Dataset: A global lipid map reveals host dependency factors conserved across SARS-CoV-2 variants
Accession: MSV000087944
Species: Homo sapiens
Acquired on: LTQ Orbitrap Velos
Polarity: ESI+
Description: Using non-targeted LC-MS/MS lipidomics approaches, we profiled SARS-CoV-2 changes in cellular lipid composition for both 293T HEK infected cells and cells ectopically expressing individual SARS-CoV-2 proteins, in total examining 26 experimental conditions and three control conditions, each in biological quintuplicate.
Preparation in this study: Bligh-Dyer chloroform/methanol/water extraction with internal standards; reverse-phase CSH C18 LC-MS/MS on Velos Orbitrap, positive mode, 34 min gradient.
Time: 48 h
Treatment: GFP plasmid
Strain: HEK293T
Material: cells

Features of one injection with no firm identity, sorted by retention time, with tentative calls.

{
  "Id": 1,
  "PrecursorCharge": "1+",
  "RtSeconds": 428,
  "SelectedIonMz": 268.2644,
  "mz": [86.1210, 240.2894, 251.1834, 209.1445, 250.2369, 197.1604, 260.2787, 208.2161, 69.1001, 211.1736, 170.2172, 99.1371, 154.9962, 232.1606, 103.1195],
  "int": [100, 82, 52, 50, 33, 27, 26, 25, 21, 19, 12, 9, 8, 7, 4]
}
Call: Composition C17H34NO+; not identified further. A better scan would help confirm this. Some main peaks are unassigned, so the spectrum may be mixed.

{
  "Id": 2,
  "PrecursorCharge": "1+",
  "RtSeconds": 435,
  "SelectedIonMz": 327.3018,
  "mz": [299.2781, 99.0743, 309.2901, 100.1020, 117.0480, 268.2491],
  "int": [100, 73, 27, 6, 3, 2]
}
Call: Best ion formula, uncertain: C19H39N2O2+. Some main peaks are unassigned, so the spectrum may be mixed.

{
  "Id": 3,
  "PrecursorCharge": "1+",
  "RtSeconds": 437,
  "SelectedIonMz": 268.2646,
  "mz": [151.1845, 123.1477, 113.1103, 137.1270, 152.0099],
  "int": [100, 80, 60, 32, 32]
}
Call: Best ion formula, uncertain: C17H34NO+. A better scan would help confirm this. Some main peaks are unassigned, so the spectrum may be mixed.

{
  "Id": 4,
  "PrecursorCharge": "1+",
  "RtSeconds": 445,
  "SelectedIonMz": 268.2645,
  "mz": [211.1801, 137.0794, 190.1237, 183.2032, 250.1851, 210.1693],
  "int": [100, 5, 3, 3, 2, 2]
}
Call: Best ion formula, uncertain: C17H34NO+. A better scan would help confirm this. Some main peaks are unassigned, so the spectrum may be mixed.

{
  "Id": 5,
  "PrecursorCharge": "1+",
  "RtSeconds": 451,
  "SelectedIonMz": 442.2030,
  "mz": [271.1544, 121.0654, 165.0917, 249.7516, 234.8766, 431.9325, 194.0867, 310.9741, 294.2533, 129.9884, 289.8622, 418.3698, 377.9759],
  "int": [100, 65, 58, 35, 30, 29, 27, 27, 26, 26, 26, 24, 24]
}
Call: Small ions: 165.0917 C10H13O2+, 121.0654 C8H9O+. Formula: undetermined. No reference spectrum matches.

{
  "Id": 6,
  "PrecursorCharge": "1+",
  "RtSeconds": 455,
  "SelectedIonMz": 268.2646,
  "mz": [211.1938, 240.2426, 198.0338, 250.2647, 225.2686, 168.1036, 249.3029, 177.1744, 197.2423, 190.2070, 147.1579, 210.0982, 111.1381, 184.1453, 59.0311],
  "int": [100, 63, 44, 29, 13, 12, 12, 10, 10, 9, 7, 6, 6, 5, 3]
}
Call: Best ion formula, uncertain: C17H34NO+.

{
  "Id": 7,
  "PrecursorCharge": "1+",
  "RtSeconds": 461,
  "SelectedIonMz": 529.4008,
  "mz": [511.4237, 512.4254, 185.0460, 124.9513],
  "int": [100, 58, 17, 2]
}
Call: Best ion formula, uncertain: C32H53N2O4+. A better scan would help confirm this. Some main peaks are unassigned, so the spectrum may be mixed.

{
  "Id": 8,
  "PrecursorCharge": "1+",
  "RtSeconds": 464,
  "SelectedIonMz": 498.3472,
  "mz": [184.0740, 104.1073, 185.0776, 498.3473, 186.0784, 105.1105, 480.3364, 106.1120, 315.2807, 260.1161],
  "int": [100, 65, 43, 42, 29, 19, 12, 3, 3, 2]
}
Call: Best ion formula, uncertain: C24H51NO7P+. The selected precursor is its M+2 isotope peak.

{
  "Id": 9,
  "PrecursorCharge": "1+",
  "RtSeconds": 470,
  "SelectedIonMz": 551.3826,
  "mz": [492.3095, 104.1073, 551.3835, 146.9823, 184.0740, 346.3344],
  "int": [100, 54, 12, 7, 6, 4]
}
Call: Best ion formula, uncertain: C32H52N2NaO4+. Another ion of the same compound would help confirm this.
Peaks: m/z 104.1073 C5H14NO+; m/z 184.0740 C10H11NNaO+; m/z 492.3095 C29H43NNaO4+ (C3H9N lost); m/z 551.3835 C32H52N2NaO4+ (precursor)

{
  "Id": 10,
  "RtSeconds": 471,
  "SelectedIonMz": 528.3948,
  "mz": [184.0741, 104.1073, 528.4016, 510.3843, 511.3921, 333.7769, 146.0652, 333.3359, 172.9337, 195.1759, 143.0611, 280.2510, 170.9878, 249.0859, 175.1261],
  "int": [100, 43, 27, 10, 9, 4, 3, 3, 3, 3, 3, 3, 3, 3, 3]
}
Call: Neutral losses: H2O to 510.3843. Small ions: 104.1073 C5H14NO+. Formula: undetermined. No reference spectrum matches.

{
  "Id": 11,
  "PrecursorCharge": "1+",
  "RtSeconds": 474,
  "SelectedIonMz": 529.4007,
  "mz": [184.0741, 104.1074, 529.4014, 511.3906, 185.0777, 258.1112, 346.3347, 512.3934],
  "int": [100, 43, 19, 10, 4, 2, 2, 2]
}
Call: Candidate ion formulas, none certain: C32H53N2O4+ (score 0.77, explains 78%). If right, neutral C32H52N2O4, [M+H]+. Under C32H53N2O4+: fragment formulas: 511.3906 C32H51N2O3+, 104.1074 C5H14NO+. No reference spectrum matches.

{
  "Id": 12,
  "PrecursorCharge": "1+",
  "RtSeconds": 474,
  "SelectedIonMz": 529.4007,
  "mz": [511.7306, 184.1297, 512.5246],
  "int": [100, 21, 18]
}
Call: Best ion formula, uncertain: C32H53N2O4+. A better scan would help confirm this. Some main peaks are unassigned, so the spectrum may be mixed.

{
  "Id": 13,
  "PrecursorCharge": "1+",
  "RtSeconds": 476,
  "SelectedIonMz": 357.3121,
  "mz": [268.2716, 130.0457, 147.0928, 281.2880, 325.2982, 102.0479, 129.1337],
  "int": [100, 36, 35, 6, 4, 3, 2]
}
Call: Composition C20H41N2O3+; not identified further. A better scan would help confirm this.

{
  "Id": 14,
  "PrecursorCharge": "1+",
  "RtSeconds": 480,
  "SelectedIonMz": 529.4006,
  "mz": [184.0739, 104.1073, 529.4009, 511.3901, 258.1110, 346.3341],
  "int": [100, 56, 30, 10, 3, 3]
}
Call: Neutral losses: H2O to 511.3901. Candidate ion formulas, none certain: C32H53N2O4+ (score 0.77, explains 82%); C25H58N2O7P+ (score 0.14, explains 89%). If right, neutral C32H52N2O4, [M+H]+. Under C32H53N2O4+: main product ions: 511.3901 C32H51N2O3+, 104.1073 C5H14NO+. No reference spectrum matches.

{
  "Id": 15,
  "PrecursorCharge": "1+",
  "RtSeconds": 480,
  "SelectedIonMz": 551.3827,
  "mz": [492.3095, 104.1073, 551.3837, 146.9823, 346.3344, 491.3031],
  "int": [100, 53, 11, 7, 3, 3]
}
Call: Neutral losses: C3H9N to 492.3095. Small ions: 104.1073 C5H14NO+. Formula: undetermined. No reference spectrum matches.
